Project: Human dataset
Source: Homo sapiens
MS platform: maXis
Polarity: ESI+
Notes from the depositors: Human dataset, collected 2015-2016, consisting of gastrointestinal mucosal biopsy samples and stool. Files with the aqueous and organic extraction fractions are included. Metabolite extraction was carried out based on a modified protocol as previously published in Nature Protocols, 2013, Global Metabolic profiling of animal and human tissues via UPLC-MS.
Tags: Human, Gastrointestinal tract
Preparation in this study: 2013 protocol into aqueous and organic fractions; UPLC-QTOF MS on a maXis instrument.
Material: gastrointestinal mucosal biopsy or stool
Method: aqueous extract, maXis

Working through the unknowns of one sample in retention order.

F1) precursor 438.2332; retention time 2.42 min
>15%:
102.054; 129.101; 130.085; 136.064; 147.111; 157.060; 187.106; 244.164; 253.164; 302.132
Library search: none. Formula: undetermined. Fragments with one fitting formula: 147.111 C6H15N2O2+, 102.054 C4H8NO2+.

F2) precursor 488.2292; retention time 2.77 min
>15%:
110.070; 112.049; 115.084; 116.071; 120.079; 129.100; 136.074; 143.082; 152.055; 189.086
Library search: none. Formula: undetermined. Fragments with one fitting formula: 116.071 C5H10NO2+, 112.049 C4H6N3O+.

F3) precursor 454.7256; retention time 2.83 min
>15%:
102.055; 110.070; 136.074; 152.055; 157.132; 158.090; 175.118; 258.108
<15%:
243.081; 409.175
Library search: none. Formula: undetermined. Fragments with one fitting formula: 102.055 C4H8NO2+.

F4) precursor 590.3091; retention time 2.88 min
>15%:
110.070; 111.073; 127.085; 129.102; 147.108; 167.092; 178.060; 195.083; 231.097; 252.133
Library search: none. Formula: undetermined.

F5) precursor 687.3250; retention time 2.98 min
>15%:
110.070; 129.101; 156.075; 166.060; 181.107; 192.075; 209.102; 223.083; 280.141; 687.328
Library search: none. Tentative formulas, best first: C27H51N4O16+, score 0.18.

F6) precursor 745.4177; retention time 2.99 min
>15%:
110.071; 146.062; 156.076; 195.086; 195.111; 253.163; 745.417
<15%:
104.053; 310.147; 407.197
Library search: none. Formula: undetermined.

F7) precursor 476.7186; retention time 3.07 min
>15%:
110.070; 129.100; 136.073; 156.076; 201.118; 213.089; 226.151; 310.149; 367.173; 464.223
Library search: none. Formula: undetermined.

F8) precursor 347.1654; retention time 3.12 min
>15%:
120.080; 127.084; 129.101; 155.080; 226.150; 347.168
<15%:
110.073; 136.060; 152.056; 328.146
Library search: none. Formula: undetermined.

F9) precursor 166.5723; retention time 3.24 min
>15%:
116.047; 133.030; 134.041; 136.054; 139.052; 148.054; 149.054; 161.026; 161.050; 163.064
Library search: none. Formula: undetermined.

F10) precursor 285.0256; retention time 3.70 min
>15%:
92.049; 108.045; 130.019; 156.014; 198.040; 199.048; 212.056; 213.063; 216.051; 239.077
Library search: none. Formula: undetermined. Fragments with one fitting formula: 92.049 C6H6N+.

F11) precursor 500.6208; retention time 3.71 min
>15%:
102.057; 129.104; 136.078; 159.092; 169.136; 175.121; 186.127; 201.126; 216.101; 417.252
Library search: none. Formula: undetermined.

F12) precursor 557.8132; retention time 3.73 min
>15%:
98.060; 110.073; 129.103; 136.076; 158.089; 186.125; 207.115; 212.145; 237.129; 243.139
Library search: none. Formula: undetermined. Fragments with one fitting formula: 136.076 C8H10NO+. Often a marker: 136.076 (tyrosine immonium); isomers are possible.

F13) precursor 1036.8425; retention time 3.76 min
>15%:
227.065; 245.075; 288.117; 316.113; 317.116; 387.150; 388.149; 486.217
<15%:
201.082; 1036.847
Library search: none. Formula: undetermined.

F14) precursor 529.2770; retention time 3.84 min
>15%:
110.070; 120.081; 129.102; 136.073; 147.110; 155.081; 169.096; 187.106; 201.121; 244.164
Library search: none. Formula: undetermined.

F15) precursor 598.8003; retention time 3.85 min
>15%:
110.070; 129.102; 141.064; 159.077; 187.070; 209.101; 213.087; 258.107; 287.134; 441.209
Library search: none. Formula: undetermined. Fragments with one fitting formula: 141.064 C6H9N2O2+.
